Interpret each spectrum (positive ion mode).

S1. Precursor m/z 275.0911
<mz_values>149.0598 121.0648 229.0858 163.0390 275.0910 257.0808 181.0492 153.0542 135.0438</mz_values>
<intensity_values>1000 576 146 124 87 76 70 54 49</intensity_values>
<label>"C9H9O2+ (loss of C6H6O3)" "C8H9O+ (loss of C7H6O4)" "C14H13O3+ (loss of CH2O2)" "C9H7O3+ (loss of C6H8O2)" "precursor" "C15H13O4+ (loss of H2O)" "C9H9O4+ (loss of C6H6O)" "C8H9O3+ (loss of C7H6O2)" "C8H7O2+ (loss of C7H8O3)"</label>
Annotation: Tentatively 5'-Hydroxy-O-desmethylangolensin, CC(C(=O)c1cc(O)c(O)cc1O)c1ccc(O)cc1 or a related isomer (C15H14O5, [M+H]+). Class: Stilbenes. It comes off at 3.9 min.
Candidates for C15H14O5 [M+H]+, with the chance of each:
  0.27 6'-Hydroxy-O-desmethylangolensin, CC(C(=O)c1c(O)cc(O)cc1O)c1ccc(O)cc1
  0.17 3'-Hydroxy-O-desmethylangolensin, CC(C(=O)c1ccc(O)c(O)c1O)c1ccc(O)cc1
  0.14 5'-Hydroxy-O-desmethylangolensin, CC(C(=O)c1cc(O)c(O)cc1O)c1ccc(O)cc1
  0.04 2,5-dihydroxy-4-[1-(4-hydroxyphenyl)ethyl]benzoic acid, CC(c1ccc(O)cc1)c1cc(O)c(C(=O)O)cc1O
  0.38 not listed

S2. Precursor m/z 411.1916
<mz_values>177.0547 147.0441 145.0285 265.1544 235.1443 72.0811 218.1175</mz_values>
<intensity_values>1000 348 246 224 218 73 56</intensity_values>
<label>"C10H9O3+ feruloyl acylium" "C9H7O2+ coumaroyl acylium" "C9H5O2+" "C14H21N2O3+ (loss of C9H6O2)" "C13H19N2O2+ (piece *NCCCCNC(=O)C=Cc1ccc(O)cc1)" "C4H10N+" "C13H16NO2+ (piece *CCCCNC(=O)C=Cc1ccc(O)cc1)"</label>
Annotation: Likely COc1cc(C=CC(=O)NCCCCNC(=O)C=Cc2ccc(O)cc2)ccc1O (C23H26N2O5, [M+H]+). It comes off at 3.7 min.
Candidates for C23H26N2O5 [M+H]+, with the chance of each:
  0.72 COc1cc(C=CC(=O)NCCCCNC(=O)C=Cc2ccc(O)cc2)ccc1O
  0.04 Coumaroyl feruloylputrescine, COc1cc(C=CC(=O)N(CCCCN)C(=O)C=Cc2ccc(O)cc2)ccc1O
  0.24 not listed

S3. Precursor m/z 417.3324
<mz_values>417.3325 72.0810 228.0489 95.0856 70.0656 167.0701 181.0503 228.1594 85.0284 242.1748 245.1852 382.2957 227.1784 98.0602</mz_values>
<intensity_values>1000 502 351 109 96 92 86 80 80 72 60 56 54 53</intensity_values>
<label>"precursor" "C4H10N+" "" "C7H11+" "C4H8N+" "C9H11O3+" "C9H9O4+" "C12H22NO3+ (loss of C10H23NO2)" "C4H5O2+" "C13H24NO3+ (loss of C9H21NO2)" "C12H25N2O3+ (loss of C10H20O2)" "C22H40NO4+ (loss of H2O + NH3)" "" "C5H8NO+"</label>
Annotation: Tentative composition C22H45N2O5+. A better scan would help confirm this. It comes off at 3.8 min.

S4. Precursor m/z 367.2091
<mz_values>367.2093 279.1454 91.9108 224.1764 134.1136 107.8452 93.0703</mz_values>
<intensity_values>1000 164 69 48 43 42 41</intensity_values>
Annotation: Tentative composition C18H32NaO6+. A better scan would help confirm this. It comes off at 3.9 min.

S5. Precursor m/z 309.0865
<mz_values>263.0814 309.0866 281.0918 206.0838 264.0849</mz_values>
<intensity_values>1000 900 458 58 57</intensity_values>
<label>"C16H11N2O2+ (loss of CH2O2)" "precursor" "C16H13N2O3+ (loss of CO)" "" ""</label>
Annotation: Likely Flazin, O=C(O)c1cc2c([nH]c3ccccc32)c(-c2ccc(CO)o2)n1 (C17H12N2O4, [M+H]+). It comes off at 3.8 min.
Candidates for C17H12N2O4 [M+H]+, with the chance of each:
  0.75 Flazin, O=C(O)c1cc2c([nH]c3ccccc32)c(-c2ccc(CO)o2)n1
  0.25 not listed

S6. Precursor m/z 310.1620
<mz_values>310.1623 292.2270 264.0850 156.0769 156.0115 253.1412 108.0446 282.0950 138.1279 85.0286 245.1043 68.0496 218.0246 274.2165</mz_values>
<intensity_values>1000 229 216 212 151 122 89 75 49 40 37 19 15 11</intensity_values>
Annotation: Tentative composition C14H25NNaO5+. Another ion of the same compound would help confirm this. It comes off at 3.8 min.

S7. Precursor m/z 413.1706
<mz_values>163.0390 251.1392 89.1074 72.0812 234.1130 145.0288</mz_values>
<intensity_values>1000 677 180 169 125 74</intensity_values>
<label>"C9H7O3+" "C13H19N2O3+ (loss of C9H6O3)" "C4H13N2+" "C4H10N+" "C13H16NO3+ (loss of C9H9NO3)" "C9H5O2+"</label>
Annotation: Tentatively Dicaffeoylputrescine, O=C(C=Cc1ccc(O)c(O)c1)NCCCCNC(=O)C=Cc1ccc(O)c(O)c1 (C22H24N2O6, [M+H]+). Class: Cinnamic acids and derivatives. It comes off at 3.7 min.
Candidates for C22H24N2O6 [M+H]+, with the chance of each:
  0.65 Dicaffeoylputrescine, O=C(C=Cc1ccc(O)c(O)c1)NCCCCNC(=O)C=Cc1ccc(O)c(O)c1
  0.35 not listed

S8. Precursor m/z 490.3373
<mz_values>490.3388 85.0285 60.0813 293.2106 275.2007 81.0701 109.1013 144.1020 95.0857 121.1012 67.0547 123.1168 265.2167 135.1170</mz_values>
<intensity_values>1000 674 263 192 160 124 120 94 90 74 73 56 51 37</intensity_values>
<label>"precursor" "C4H5O2+" "C3H10N+" "" "" "C6H9+" "C8H13+" "C7H14NO2+" "C7H11+" "C9H13+" "C5H7+" "C9H15+" "C17H29O2+" "C10H15+"</label>
Annotation: Tentatively the lipid CAR 18:1;O4 (C25H47NO8, [M+H]+). It comes off at 3.8 min.

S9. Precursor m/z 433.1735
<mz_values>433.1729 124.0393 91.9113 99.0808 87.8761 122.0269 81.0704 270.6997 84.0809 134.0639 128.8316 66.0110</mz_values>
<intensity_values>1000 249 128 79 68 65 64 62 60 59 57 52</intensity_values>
<label>"precursor" "C6H6NO2+" "" "C6H11O+" "" "" "C6H9+" "" "C5H10N+" "" "" "C4H2O+•"</label>
Annotation: Tentative composition C23H26N2NaO5+. It comes off at 3.7 min.

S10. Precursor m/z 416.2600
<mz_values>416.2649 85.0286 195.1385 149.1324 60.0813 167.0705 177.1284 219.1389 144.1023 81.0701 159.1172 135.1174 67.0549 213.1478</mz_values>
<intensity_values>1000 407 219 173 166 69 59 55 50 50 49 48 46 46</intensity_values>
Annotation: Small ions: 159.1172 C12H15+, 149.1324 C11H17+, 144.1023 C7H14NO2+, 135.1174 C10H15+, 85.0286 C4H5O2+, 81.0701 C6H9+, 67.0549 C5H7+, 60.0813 C3H10N+. It comes off at 3.7 min.

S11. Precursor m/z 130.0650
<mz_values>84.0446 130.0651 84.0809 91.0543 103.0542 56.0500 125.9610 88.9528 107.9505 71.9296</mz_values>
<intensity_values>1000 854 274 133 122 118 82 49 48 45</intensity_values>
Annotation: Tentative composition C9H8N+. It comes off at 3.9 min.

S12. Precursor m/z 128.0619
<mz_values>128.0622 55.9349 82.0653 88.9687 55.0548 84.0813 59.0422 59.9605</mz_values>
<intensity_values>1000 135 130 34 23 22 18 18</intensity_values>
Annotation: Reads as inorganic or metal-containing ion. A better scan would help confirm this. It comes off at 3.7 min.

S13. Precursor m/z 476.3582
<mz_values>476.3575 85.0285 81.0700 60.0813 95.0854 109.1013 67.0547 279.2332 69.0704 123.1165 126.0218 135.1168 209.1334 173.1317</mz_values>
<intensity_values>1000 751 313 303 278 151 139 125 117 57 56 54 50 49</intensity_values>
<label>"precursor" "C4H5O2+" "C6H9+" "C3H10N+" "C7H11+" "C8H13+" "C5H7+" "" "C5H9+" "C9H15+" "" "C10H15+" "C16H17+" "C13H17+"</label>
Annotation: Tentatively the lipid CAR 18:0;O3 (C25H49NO7, [M+H]+). It comes off at 3.8 min.

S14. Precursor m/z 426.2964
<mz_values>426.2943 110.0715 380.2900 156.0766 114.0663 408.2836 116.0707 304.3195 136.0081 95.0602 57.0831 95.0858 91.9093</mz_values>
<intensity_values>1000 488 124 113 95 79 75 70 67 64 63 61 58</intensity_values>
<label>"precursor" "C5H8N3+" "C21H38N3O3+ (loss of CH2O2)" "C6H10N3O2+" "C4H8N3O+" "" "C5H10NO2+" "" "" "C5H7N2+" "" "C7H11+" ""</label>
Annotation: Tentative composition C22H40N3O5+. A better scan would help confirm this. It comes off at 3.8 min.

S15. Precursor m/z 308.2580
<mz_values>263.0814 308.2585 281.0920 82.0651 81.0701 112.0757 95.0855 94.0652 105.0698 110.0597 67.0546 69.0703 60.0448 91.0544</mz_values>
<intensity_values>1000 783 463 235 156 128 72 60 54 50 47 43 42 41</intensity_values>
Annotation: Composition C19H34NO2+; not identified further. A better scan would help confirm this. Some main peaks are unassigned, so the spectrum may be mixed. It comes off at 3.9 min.

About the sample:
Species: Mus musculus
Mass spectrometer: Q Exactive
Preparation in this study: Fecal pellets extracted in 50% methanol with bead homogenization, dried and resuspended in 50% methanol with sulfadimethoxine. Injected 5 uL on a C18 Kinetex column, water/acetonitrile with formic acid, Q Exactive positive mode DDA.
Strain: C57BL/6N
Social defeat: SD
Method: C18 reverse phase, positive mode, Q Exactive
Material: feces
Latitude and longitude as deposited: 40.10 N, 107.25 W
Treatment: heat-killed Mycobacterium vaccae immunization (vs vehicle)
Setting: normal light:dark cycle
Time: day 62
Dataset: ONR Primary - Stool
